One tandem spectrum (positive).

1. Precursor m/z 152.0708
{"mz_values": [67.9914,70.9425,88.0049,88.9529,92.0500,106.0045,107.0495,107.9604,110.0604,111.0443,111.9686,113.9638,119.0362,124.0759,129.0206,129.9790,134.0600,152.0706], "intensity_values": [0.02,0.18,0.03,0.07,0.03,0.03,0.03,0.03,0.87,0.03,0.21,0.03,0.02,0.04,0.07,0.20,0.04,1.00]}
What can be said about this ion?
[M+H]+ of C8H9NO2, probably Acetaminophen, CC(=O)Nc1ccc(O)cc1. Retention 984 s.
Annotated peaks: 110.0604 C6H8NO+ (loss of C2H2O) | 124.0759 C7H10NO+ (loss of CO) | 134.0600 C8H8NO+ (loss of H2O) | 152.0706 precursor
Ranked candidates for C8H9NO2 [M+H]+: 0.74 Acetaminophen, CC(=O)Nc1ccc(O)cc1 | 0.03 3-Acetamidophenol, CC(=O)Nc1cccc(O)c1 | 0.23 something else

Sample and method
Organism: Homo sapiens
Study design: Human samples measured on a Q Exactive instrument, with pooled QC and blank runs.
Method: Q Exactive
Data set: data grenoble-08-06-2020-blabla
Tags: chu
